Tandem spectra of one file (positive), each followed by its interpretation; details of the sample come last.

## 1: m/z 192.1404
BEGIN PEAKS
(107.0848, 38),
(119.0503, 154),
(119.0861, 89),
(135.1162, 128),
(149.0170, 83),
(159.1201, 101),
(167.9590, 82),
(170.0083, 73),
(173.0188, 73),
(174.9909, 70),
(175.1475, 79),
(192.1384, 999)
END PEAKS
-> Small ions: 119.0861 C9H11+. Retention time: 252 s.

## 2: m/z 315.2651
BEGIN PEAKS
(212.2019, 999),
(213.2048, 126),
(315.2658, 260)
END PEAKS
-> Tentatively 2-[3-(decanoylamino)propyl-dimethylazaniumyl]acetate, CCCCCCCCCC(=O)NCCC[N+](C)(C)CC(=O)[O-] (C17H34N2O3, [M+H]+). Retention time: 240 s.
Possible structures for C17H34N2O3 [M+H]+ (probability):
  2-[3-(decanoylamino)propyl-dimethylazaniumyl]acetate, CCCCCCCCCC(=O)NCCC[N+](C)(C)CC(=O)[O-], p=54%
  none of these, p=46%
Peaks:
  212.2019 C13H26NO+ (C4H9NO2 lost)
  315.2658 C17H35N2O3+ (precursor)

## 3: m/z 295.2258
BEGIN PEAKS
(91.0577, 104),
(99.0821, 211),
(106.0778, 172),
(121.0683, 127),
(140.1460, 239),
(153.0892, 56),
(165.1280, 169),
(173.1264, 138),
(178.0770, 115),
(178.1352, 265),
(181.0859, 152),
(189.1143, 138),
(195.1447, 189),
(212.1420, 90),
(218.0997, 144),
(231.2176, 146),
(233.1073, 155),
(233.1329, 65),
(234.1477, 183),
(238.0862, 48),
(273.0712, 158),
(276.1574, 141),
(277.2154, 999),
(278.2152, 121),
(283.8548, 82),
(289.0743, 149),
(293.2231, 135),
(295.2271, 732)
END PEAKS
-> Ion C18H31O3+, likely [M+H]+ of C18H30O3; structure open. Retention time: 251 s.

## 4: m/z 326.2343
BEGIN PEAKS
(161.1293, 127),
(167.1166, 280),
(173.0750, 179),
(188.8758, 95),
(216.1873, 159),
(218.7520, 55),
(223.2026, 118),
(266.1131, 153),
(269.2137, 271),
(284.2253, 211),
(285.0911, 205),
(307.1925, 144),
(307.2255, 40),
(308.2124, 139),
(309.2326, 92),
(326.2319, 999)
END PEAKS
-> Best ion formula, uncertain: C18H32NO4+. This scan alone may not settle the call. Retention time: 246 s.

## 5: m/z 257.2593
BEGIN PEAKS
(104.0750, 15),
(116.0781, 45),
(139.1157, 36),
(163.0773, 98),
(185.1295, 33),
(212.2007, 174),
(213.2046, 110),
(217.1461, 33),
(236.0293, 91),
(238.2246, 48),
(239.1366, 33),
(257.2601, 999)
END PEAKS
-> Ion formula C15H33N2O+; adduct and structure open. This scan alone may not settle the call. Retention time: 243 s.

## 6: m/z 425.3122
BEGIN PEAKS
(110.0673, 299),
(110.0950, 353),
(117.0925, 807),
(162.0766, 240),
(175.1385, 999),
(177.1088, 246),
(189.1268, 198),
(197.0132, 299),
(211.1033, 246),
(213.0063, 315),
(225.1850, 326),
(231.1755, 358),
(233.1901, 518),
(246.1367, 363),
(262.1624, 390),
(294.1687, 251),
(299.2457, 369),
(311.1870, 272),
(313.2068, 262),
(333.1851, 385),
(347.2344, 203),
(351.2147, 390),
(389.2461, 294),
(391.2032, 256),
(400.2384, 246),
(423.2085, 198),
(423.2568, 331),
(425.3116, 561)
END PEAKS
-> Best ion formula, uncertain: C21H45O8+. This scan alone may not settle the call. Much of the strong signal is not assigned to this ion. Retention time: 247 s.

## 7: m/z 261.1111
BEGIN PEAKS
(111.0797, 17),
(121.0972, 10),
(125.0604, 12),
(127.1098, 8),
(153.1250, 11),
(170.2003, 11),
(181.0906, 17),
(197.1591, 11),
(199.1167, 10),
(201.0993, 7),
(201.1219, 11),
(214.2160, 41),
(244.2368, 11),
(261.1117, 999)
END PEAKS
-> Best ion formula, uncertain: C13H18NaO4+. This scan alone may not settle the call. Retention time: 248 s.

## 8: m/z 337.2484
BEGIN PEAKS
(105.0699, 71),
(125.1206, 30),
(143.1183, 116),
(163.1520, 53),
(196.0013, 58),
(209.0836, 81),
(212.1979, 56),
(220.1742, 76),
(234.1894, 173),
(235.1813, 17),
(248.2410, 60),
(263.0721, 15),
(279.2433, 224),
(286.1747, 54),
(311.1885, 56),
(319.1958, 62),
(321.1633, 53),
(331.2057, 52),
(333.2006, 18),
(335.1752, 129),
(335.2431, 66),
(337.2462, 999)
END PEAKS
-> Best ion formula, uncertain: C17H34N2NaO3+. This scan alone may not settle the call. Retention time: 240 s.

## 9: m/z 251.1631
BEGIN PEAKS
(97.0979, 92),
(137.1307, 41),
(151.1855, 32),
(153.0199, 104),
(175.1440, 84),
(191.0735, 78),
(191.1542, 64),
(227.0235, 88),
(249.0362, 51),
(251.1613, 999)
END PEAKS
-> Best ion formula, uncertain: C13H24NaO3+. This scan alone may not settle the call. Retention time: 234 s.

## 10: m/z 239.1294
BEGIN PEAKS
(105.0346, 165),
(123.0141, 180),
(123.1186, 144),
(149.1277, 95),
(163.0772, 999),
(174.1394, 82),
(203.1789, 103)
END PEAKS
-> Ion formula C13H19O4+; adduct and structure open. This scan alone may not settle the call. Much of the strong signal is not assigned to this ion. Retention time: 242 s.

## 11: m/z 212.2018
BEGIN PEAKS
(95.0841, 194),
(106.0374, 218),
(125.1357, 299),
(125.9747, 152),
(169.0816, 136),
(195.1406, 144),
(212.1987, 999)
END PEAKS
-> Best ion formula, uncertain: C13H26NO+. This scan alone may not settle the call. Retention time: 241 s.

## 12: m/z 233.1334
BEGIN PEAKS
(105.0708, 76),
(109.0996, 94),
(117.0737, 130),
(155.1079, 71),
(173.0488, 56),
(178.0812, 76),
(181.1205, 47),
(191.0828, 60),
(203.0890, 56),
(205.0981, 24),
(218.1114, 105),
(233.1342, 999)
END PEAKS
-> Ion formula C18H17+; adduct and structure open. This scan alone may not settle the call. Retention time: 246 s.

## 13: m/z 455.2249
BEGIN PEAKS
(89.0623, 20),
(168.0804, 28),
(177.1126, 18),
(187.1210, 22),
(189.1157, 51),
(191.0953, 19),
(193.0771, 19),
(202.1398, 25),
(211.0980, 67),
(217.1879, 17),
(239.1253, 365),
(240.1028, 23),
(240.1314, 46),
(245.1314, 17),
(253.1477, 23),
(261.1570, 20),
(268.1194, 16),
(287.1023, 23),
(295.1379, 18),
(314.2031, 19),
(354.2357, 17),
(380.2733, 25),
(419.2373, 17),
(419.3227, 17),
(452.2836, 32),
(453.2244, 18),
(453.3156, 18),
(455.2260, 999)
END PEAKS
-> Best ion formula, uncertain: C21H36NaO9+. Retention time: 257 s.
Peaks:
  177.1126 C8H17O4+
  239.1253 C11H20NaO4+
  295.1379 C12H23O8+ (C9H13NaO lost)
  455.2260 C21H36NaO9+ (precursor)

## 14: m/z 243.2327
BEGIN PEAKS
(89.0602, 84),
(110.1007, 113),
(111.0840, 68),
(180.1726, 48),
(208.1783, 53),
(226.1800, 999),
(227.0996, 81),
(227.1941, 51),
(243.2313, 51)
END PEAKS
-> Best ion formula, uncertain: C15H31O2+. This scan alone may not settle the call. Much of the strong signal is not assigned to this ion. Retention time: 243 s.

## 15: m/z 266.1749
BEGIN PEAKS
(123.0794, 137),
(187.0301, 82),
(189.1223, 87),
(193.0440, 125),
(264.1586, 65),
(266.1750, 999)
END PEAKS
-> Best ion formula, uncertain: C15H24NO3+. Retention time: 244 s.

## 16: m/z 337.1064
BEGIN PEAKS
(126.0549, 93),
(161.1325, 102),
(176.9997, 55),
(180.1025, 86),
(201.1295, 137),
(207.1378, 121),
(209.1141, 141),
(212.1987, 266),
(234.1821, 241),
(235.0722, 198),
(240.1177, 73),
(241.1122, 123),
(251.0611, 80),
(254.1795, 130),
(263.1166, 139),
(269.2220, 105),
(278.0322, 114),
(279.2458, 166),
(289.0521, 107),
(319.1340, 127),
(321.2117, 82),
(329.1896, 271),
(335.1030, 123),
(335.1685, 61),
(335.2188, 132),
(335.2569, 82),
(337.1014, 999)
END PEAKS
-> Best ion formula, uncertain: C18H18NaO5+. Another ion of the same compound would help confirm this. Retention time: 239 s.

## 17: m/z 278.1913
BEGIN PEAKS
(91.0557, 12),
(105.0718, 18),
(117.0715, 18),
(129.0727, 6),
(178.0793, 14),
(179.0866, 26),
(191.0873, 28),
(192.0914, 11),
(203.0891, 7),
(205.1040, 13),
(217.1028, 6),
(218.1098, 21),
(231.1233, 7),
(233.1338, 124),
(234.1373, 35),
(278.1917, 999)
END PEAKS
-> Ion formula C20H24N+; adduct and structure open. This scan alone may not settle the call. Retention time: 248 s.
Peaks:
  179.0866 C14H11+ (C6H13N lost)
  233.1338 C18H17+ (C2H7N lost)
  278.1917 C20H24N+ (precursor)

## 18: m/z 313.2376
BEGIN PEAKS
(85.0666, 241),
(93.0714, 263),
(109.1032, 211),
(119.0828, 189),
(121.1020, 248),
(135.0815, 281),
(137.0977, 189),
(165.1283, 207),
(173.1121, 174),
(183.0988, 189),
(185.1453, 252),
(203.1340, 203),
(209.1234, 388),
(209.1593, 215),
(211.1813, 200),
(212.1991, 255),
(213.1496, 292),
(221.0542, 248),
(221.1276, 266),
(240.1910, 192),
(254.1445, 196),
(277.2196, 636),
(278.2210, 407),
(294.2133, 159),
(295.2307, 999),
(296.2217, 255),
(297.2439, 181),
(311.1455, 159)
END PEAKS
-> Best ion formula, uncertain: C18H33O4+. Much of the strong signal is not assigned to this ion. Retention time: 250 s.

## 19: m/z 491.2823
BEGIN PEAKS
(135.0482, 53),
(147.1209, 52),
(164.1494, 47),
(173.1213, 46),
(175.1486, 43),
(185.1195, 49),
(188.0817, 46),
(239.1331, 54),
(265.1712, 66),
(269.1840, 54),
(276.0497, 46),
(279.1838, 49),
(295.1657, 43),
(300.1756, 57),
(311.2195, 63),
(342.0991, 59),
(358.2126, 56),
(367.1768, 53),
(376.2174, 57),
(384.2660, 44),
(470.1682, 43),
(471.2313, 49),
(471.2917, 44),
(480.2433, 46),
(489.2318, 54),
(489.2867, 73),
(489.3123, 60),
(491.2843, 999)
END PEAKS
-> Best ion formula, uncertain: C22H44NaO10+. Another ion of the same compound would help confirm this. Retention time: 256 s.

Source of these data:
Organism or sample type: Homo sapiens
MS platform: maXis
Preparation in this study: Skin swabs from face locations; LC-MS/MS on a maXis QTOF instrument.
Treatment: Colgate facial cleanser
Material: facial skin swab
Time: day 14, 4 hours after use
Data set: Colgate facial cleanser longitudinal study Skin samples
Tags: Facial cleanser, skin, temporal
